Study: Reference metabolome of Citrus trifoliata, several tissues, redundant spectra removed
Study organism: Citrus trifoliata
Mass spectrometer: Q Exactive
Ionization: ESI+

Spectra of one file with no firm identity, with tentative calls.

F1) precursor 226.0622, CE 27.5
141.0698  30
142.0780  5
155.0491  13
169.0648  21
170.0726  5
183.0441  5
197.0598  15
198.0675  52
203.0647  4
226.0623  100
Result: Neutral losses: CO to 198.0675.

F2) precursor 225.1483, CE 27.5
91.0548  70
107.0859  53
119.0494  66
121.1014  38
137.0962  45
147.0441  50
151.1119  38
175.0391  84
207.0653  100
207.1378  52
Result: Ion C13H21O3+, likely [M+H]+ of C13H20O3; structure open.
Peaks:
- m/z 207.1378 C13H19O2+ (loss of H2O)
- m/z 151.1119 C10H15O+ (loss of C3H6O2)
- m/z 137.0962 C9H13O+ (loss of C4H8O2)
- m/z 121.1014 C9H13+
- m/z 119.0494 C8H7O+
- m/z 107.0859 C8H11+
- m/z 91.0548 C7H7+

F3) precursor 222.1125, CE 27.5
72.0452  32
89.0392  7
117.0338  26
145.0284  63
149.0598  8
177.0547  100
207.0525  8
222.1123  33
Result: Likely 3-(4-hydroxy-3-methoxyphenyl)-N,N-dimethylprop-2-enamide, COc1cc(C=CC(=O)N(C)C)ccc1O (C12H15NO3, [M+H]+). Likely class: Cinnamic acids and derivatives.
Possible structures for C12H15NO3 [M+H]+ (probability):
- 3-(4-hydroxy-3-methoxyphenyl)-N,N-dimethylprop-2-enamide, COc1cc(C=CC(=O)N(C)C)ccc1O (0.71)
- N-ethyl-3-(4-hydroxy-3-methoxyphenyl)prop-2-enamide, CCNC(=O)C=Cc1ccc(O)c(OC)c1 (0.03)
- not listed (0.26)
Peaks:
- m/z 222.1123 C12H16NO3+ (precursor)
- m/z 177.0547 C10H9O3+ feruloyl acylium
- m/z 149.0598 C9H9O2+ (*C=Cc1ccc(O)c(OC)c1)
- m/z 145.0284 C9H5O2+ (loss of C3H11NO)
- m/z 117.0338 C8H5O+
- m/z 89.0392 C7H5+
- m/z 72.0452 C3H6NO+

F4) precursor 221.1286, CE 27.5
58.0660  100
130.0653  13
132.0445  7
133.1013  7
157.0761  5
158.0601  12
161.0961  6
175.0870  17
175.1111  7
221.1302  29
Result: Best ion formula, uncertain: C12H17N2O2+.
Peaks:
- m/z 221.1302 C12H17N2O2+ (precursor)
- m/z 175.0870 C10H11N2O+ (loss of C2H6O)
- m/z 161.0961 C11H13O+ (loss of CH4N2O)
- m/z 158.0601 C10H8NO+ (loss of C2H9NO)
- m/z 157.0761 C10H9N2+ (loss of C2H8O2)
- m/z 133.1013 C10H13+ (loss of C2H4N2O2)
- m/z 132.0445 C8H6NO+ (loss of C4H11NO)
- m/z 130.0653 C9H8N+ (loss of C3H9NO2)
- m/z 58.0660 C3H8N+

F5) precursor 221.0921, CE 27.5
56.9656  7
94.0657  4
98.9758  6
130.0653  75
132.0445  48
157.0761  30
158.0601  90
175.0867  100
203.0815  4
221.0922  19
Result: Tentatively Oxindolylalanine, NC(CC1C(=O)Nc2ccccc21)C(=O)O (C11H12N2O3, [M+H]+). Likely class: Indoles and derivatives.
Possible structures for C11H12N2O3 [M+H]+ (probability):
- Oxindolylalanine, NC(CC1C(=O)Nc2ccccc21)C(=O)O (0.63)
- O=C(O)C1CC2c3ccccc3NOC2N1 (0.04)
- 2-(3-amino-2-oxo-3,4-dihydro-1H-quinolin-4-yl)acetic acid, NC1C(=O)Nc2ccccc2C1CC(=O)O (0.04)
- O=C(O)C1CC2(O)c3ccccc3NC2N1 (0.03)
- not listed (0.26)
Peaks:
- m/z 221.0922 C11H13N2O3+ (precursor)
- m/z 203.0815 C11H11N2O2+ (loss of H2O)
- m/z 175.0867 C10H11N2O+ (loss of CH2O2)
- m/z 158.0601 C10H8NO+ (loss of CH5NO2)
- m/z 157.0761 C10H9N2+ (loss of CH2O2 + H2O)
- m/z 132.0445 C8H6NO+ (loss of C3H7NO2)
- m/z 130.0653 C9H8N+ (loss of C2H5NO3)
- m/z 94.0657 C6H8N+

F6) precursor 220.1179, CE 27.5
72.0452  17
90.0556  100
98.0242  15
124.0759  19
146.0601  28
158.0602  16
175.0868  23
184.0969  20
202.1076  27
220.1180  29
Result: Likely pantothenic acid, CC(C)(CO)C(O)C(=O)NCCC(=O)O (C9H17NO5, [M+H]+).
Possible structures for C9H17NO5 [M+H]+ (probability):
- pantothenic acid, CC(C)(CO)C(O)C(=O)NCCC(=O)O (0.84)
- not listed (0.16)
Peaks:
- m/z 220.1180 C9H18NO5+ (precursor)
- m/z 202.1076 C9H16NO4+ (loss of H2O)
- m/z 184.0969 C9H14NO3+ (loss of 2 H2O)
- m/z 124.0759 C7H10NO+ (loss of C2H8O4)
- m/z 98.0242 C4H4NO2+
- m/z 90.0556 C3H8NO2+
- m/z 72.0452 C3H6NO+

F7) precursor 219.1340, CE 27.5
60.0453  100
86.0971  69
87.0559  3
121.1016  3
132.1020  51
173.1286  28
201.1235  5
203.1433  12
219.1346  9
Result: [M+H]+ of C9H18N2O4; a weak lead is Serylleucine, CC(C)CC(NC(=O)C(N)CO)C(=O)O or something close to it. Likely class: Carboxylic acids and derivatives.
Possible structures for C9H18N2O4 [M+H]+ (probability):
- Serylleucine, CC(C)CC(NC(=O)C(N)CO)C(=O)O (0.64)
- Ser-Ile, CCC(C)C(NC(=O)C(N)CO)C(=O)O (0.05)
- not listed (0.31)
Peaks:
- m/z 219.1346 C9H19N2O4+ (precursor)
- m/z 201.1235 C9H17N2O3+ (loss of H2O)
- m/z 173.1286 C8H17N2O2+ (loss of CH2O2)
- m/z 132.1020 C6H14NO2+ (loss of C3H5NO2)
- m/z 86.0971 C5H12N+
- m/z 60.0453 C2H6NO+

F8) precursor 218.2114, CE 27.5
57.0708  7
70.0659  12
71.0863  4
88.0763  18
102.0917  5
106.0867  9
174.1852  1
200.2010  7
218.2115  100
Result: Tentatively 2-[2-hydroxyethyl(octyl)amino]ethanol, CCCCCCCCN(CCO)CCO (C12H27NO2, [M+H]+). Likely class: Organonitrogen compounds.
Possible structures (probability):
- 2-[2-hydroxyethyl(octyl)amino]ethanol, CCCCCCCCN(CCO)CCO as [M+H]+ (0.60)
- Dodecanoic acid, CCCCCCCCCCCC(=O)O as [M+NH4]+ (0.07)
- not listed (0.33)
Peaks:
- m/z 218.2115 C12H28NO2+ (precursor)
- m/z 200.2010 C12H26NO+ (loss of H2O)
- m/z 174.1852 C10H24NO+ (loss of C2H4O)
- m/z 106.0867 C4H12NO2+
- m/z 102.0917 C5H12NO+
- m/z 88.0763 C4H10NO+
- m/z 71.0863 C5H11+
- m/z 70.0659 C4H8N+
- m/z 57.0708 C4H9+
